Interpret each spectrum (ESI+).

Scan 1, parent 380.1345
strong (>30%): 380.134 [C18H22NO8+ precursor]
medium (5-30%): 222.113 [C12H16NO3+ loss of C6H6O5] 204.102 [C12H14NO2+ loss of C6H8O6]
weak (<5%): 235.108 263.103 176.115 175.112 [C12H15O+]
Assignment: Ion C18H22NO8+, likely [M+H-H2O]+ of C18H23NO9; structure open. This scan alone may not settle the call. Confidence 0.79. Energy setting: 15.
Candidates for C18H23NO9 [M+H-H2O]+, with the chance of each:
- 14% CCN(CC)C(=O)c1cccc(C(=O)OC2OC(C(=O)O)C(O)C(O)C2O)c1 (in silico)
- 86% none of these

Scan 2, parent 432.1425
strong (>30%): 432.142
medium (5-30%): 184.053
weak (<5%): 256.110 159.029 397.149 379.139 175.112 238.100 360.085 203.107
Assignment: Precursor loses C6H8O6 to 256.110. Formula candidates: C23H23NNaO6+, score 0.51; C19H27ClNO8+, score 0.23; C20H27KNO7+, score 0.15. Top candidate: [M+Na]+ of C23H23NO6. Assuming C23H23NNaO6+: fragments: 360.085 C19H15NNaO5+, 256.110 C17H15NNa+, 203.107 C13H15O2+, 175.112 C12H15O+, 159.029 C6H7O5+. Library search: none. Energy setting: 15.

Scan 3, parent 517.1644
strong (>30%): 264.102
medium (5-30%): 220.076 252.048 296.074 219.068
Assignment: Formula candidates: C25H29N2O8S+, score 0.59; C19H30N2NaO13+, score 0.16. Assuming C25H29N2O8S+: fragment formulas: 296.074 C17H14NO2S+, 264.102 C17H14NO2+, 252.048 C15H10NOS+, 220.076 C15H10NO+. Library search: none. Energy setting: 80.

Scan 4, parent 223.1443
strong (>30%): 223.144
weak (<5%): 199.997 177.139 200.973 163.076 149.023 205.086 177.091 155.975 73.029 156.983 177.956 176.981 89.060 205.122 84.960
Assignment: Ion formula probably C12H19N2O2+. Energy setting: 20.

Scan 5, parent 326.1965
strong (>30%): 326.196 [C17H28NO5+ precursor]
weak (<5%): 267.123 [C14H19O5+ loss of C3H9N] 165.091 [C10H13O2+ loss of C7H15NO3] 303.921
Assignment: Ion formula probably C17H28NO5+. Confidence 0.89. Energy setting: 10.

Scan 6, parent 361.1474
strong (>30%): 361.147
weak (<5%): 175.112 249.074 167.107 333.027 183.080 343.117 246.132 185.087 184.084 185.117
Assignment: Formula candidates: C14H26NaO9+, score 0.42; C20H25O4S+, score 0.19. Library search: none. Energy setting: 15.

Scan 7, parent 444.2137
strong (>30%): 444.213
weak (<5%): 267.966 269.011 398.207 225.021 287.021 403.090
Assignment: Ion formula C23H30N3O6+; adduct and structure open. This scan alone may not settle the call. Energy setting: 15.

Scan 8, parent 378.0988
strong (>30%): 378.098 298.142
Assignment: Precursor loses SO3 to 298.142. Formula candidates: C16H21NNaO6S+, score 0.14. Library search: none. Energy setting: 15.

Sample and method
Study organism: Homo sapiens
Title: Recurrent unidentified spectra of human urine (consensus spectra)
